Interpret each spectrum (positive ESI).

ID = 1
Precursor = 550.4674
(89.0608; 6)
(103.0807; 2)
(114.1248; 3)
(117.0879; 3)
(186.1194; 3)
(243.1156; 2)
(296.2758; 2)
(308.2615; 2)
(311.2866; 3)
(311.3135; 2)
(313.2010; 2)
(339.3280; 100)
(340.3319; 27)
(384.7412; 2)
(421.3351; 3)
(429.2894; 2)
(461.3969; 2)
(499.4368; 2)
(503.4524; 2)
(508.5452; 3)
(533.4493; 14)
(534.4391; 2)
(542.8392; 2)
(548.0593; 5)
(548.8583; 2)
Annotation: Ion C30H64NO7+, likely [M+NH4]+ of C30H60O7; structure open. Some main peaks are unassigned, so the spectrum may be mixed. Retention 521 s.

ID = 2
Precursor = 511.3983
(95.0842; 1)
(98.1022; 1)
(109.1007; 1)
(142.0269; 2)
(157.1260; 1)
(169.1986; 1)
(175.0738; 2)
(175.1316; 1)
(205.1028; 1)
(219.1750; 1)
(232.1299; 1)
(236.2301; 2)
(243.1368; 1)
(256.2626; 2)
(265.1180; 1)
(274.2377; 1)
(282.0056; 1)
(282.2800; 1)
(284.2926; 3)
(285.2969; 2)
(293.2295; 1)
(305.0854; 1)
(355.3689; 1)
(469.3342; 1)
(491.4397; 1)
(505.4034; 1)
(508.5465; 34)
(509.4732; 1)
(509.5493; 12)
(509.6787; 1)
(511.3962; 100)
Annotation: Best ion formula, uncertain: C28H56NaO6+. This scan alone may not settle the call. Retention 522 s.

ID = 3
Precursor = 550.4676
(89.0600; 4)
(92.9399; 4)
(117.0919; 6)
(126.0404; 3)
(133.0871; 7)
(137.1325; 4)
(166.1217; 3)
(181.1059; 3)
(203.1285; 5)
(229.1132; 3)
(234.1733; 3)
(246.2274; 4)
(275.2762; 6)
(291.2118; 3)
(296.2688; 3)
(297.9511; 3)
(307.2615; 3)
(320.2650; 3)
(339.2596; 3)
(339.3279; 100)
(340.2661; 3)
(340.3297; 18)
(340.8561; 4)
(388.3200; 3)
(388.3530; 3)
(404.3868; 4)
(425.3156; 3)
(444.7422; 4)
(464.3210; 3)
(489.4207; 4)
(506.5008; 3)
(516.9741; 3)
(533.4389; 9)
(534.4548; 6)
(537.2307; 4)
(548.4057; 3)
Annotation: Best ion formula, uncertain: C30H64NO7+. This scan alone may not settle the call. Some main peaks are unassigned, so the spectrum may be mixed. Retention 522 s.

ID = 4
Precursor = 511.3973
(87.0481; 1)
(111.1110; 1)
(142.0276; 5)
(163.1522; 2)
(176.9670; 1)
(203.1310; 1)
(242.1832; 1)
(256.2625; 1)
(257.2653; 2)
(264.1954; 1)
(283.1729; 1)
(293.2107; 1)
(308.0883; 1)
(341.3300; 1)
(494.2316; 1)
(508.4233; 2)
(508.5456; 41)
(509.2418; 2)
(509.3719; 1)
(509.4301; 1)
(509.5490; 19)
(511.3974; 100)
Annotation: Best ion formula, uncertain: C28H56NaO6+. This scan alone may not settle the call. Retention 523 s.

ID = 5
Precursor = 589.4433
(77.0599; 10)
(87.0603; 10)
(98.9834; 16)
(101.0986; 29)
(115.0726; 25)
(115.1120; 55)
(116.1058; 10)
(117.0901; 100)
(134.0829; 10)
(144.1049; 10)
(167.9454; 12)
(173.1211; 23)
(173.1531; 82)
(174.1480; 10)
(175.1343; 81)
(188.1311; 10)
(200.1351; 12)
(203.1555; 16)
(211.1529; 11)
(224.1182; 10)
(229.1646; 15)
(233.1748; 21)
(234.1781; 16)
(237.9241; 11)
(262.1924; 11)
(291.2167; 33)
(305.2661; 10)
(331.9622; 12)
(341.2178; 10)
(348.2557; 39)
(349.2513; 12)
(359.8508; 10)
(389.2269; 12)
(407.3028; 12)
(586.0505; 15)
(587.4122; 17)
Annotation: Best ion formula, uncertain: C36H61O6+. This scan alone may not settle the call. Retention 524 s.

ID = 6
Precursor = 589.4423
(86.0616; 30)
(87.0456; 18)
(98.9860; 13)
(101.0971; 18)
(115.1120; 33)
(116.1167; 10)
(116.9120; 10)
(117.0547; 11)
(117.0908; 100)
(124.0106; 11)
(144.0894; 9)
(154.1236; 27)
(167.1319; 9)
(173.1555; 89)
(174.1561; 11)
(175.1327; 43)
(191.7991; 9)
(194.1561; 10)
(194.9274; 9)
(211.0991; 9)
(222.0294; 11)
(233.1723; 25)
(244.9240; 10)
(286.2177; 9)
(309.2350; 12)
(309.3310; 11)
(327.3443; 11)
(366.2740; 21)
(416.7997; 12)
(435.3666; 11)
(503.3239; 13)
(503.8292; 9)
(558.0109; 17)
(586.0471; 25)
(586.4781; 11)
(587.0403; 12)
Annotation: Best ion formula, uncertain: C36H61O6+. This scan alone may not settle the call. Some main peaks are unassigned, so the spectrum may be mixed. Retention 526 s.

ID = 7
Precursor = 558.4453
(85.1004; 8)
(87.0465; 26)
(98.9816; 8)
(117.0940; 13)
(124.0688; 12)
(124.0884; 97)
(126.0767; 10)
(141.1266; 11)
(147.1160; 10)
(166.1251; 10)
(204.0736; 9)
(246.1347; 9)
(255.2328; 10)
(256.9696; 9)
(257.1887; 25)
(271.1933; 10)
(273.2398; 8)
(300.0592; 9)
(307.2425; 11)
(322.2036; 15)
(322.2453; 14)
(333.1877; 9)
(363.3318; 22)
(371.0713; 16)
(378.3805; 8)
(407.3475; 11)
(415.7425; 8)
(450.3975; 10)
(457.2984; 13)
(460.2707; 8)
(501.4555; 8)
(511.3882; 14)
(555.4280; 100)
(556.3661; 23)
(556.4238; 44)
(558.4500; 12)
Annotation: By mass alone: 147.1160 C11H15+, 85.1004 C6H13+. No confident formula. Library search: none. Retention 527 s.

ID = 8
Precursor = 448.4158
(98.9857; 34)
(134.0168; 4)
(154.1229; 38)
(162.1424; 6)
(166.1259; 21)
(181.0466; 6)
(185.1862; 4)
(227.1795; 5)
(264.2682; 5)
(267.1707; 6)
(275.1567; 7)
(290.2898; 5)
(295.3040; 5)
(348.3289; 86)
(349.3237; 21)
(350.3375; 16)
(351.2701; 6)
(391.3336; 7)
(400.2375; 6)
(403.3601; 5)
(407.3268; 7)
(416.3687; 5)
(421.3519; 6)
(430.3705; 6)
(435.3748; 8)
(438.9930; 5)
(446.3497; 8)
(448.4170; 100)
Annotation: Best ion formula, uncertain: C29H54NO2+. Retention 529 s.

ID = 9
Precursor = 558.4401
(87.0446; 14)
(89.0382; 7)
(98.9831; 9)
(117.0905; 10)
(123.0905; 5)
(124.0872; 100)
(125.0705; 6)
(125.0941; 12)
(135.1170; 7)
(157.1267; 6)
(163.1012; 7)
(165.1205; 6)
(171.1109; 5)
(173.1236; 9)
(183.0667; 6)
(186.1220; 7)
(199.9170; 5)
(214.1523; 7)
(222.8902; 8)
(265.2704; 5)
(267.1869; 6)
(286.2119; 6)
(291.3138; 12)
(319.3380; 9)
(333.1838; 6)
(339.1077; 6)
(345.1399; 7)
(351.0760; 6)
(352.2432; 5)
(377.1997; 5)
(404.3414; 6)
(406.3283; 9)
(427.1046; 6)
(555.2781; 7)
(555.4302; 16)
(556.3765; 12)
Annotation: By mass alone: 135.1170 C10H15+, 89.0382 C7H5+, 87.0446 C4H7O2+. No confident formula. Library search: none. Retention 531 s.

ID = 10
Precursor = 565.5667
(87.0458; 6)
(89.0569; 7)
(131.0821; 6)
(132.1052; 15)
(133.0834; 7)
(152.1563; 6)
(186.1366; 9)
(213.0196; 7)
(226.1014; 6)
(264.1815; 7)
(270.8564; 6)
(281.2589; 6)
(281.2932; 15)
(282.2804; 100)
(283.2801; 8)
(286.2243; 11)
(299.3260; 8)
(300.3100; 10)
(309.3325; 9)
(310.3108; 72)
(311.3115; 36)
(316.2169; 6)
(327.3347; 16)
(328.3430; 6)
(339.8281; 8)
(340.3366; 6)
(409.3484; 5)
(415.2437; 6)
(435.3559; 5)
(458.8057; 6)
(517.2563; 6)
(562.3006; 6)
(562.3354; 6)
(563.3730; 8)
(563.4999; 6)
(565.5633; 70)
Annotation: Best ion formula, uncertain: C36H73N2O2+. Retention 532 s.

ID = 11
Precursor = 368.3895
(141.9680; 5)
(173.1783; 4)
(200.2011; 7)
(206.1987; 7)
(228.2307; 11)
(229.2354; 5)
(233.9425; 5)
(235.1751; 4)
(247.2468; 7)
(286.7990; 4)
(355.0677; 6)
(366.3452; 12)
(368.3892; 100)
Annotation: Composition C24H50NO+; not identified further. This scan alone may not settle the call. Retention 532 s.

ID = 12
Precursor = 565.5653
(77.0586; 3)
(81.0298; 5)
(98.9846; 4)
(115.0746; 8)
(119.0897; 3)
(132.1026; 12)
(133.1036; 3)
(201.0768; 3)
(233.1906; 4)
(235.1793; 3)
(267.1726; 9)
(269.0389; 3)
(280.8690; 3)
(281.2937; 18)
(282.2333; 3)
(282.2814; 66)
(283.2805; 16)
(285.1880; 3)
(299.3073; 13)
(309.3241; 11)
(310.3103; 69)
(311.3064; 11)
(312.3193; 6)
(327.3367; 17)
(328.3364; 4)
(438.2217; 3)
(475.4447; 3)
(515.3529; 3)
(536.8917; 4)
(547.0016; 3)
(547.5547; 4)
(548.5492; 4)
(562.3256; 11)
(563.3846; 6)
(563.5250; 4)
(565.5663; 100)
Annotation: [M+H]+ of C36H72N2O2; probably N-[2-(hexadecanoylamino)ethyl]octadecanamide, CCCCCCCCCCCCCCCCCC(=O)NCCNC(=O)CCCCCCCCCCCCCCC or a near isomer. Estimated probability 0.70. Retention 533 s.
Peaks: 77.0586 C3H9O2+; 115.0746 C6H11O2+; 132.1026 C6H14NO2+; 233.1906 C16H25O+; 281.2937 C18H37N2+; 309.3241 C20H41N2+; 310.3103 C20H40NO+; 311.3064 C19H39N2O+; 327.3367 C20H43N2O+; 547.5547 C36H71N2O+; 565.5663 precursor
Chance of each structure for C36H72N2O2 [M+H]+: N-[2-(hexadecanoylamino)ethyl]octadecanamide, CCCCCCCCCCCCCCCCCC(=O)NCCNC(=O)CCCCCCCCCCCCCCC, p=0.70; not listed, p=0.30

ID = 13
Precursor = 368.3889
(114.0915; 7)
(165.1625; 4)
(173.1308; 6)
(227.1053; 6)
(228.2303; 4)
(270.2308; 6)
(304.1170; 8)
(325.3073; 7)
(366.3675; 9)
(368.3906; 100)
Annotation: Best ion formula, uncertain: C24H50NO+. This scan alone may not settle the call. Retention 533 s.

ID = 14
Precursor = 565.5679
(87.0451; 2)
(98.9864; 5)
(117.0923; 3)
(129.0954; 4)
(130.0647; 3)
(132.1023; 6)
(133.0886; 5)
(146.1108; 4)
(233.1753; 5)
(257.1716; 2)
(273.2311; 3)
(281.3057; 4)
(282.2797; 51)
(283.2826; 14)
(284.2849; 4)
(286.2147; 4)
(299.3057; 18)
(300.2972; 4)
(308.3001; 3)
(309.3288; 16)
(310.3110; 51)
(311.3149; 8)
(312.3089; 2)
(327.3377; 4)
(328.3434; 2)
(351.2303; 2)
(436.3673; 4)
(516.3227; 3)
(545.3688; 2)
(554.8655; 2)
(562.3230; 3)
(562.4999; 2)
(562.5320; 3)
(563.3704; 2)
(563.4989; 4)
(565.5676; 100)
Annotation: Tentatively N-[2-(hexadecanoylamino)ethyl]octadecanamide, CCCCCCCCCCCCCCCCCC(=O)NCCNC(=O)CCCCCCCCCCCCCCC or a related isomer (C36H72N2O2, [M+H]+). Estimated probability 0.69. Retention 534 s.
Peaks: 132.1023 C6H14NO2+; 282.2797 C18H36NO+; 299.3057 C18H39N2O+; 310.3110 C20H40NO+; 327.3377 C20H43N2O+; 565.5676 precursor
Chance of each structure for C36H72N2O2 [M+H]+: N-[2-(hexadecanoylamino)ethyl]octadecanamide, CCCCCCCCCCCCCCCCCC(=O)NCCNC(=O)CCCCCCCCCCCCCCC, p=0.69; not listed, p=0.31

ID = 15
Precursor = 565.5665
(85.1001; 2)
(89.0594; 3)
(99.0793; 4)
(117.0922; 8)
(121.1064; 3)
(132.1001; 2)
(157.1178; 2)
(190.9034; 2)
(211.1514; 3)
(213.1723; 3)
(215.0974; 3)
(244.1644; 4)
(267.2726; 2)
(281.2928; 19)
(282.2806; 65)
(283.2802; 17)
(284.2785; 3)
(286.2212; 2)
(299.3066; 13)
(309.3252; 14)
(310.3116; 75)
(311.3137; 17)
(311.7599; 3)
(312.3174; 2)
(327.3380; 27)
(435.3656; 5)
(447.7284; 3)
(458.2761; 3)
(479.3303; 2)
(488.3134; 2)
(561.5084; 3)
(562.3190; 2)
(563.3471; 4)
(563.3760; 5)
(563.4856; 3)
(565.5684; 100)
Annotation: [M+H]+ of C36H72N2O2; probably N-[2-(hexadecanoylamino)ethyl]octadecanamide, CCCCCCCCCCCCCCCCCC(=O)NCCNC(=O)CCCCCCCCCCCCCCC or a near isomer. This scan alone may not settle the call. Estimated probability 0.74. Retention 535 s.
Peaks: 99.0793 C6H11O+; 281.2928 C18H37N2+; 299.3066 C18H39N2O+; 309.3252 C20H41N2+; 310.3116 C20H40NO+; 327.3380 C20H43N2O+; 565.5684 precursor
Chance of each structure for C36H72N2O2 [M+H]+: N-[2-(hexadecanoylamino)ethyl]octadecanamide, CCCCCCCCCCCCCCCCCC(=O)NCCNC(=O)CCCCCCCCCCCCCCC, p=0.74; not listed, p=0.26

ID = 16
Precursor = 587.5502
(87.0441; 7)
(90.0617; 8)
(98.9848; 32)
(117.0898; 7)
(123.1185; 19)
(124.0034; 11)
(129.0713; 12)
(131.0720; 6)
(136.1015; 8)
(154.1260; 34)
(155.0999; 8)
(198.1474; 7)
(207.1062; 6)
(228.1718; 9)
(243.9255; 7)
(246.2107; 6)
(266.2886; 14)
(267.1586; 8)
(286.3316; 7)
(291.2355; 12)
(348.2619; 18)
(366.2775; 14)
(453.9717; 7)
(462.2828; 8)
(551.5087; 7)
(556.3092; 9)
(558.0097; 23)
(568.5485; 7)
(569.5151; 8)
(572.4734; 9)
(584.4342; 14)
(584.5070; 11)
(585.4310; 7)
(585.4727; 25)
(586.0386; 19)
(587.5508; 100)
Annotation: Best ion formula, uncertain: C36H72N2NaO2+. Another ion of the same compound would help confirm this. Some main peaks are unassigned, so the spectrum may be mixed. Retention 538 s.

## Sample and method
Species: Homo sapiens
MS platform: maXis
Study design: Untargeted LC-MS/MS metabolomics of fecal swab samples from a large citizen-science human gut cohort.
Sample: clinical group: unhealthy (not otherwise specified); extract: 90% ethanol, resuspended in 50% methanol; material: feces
Project: AmericanGut3K dataset
MassIVE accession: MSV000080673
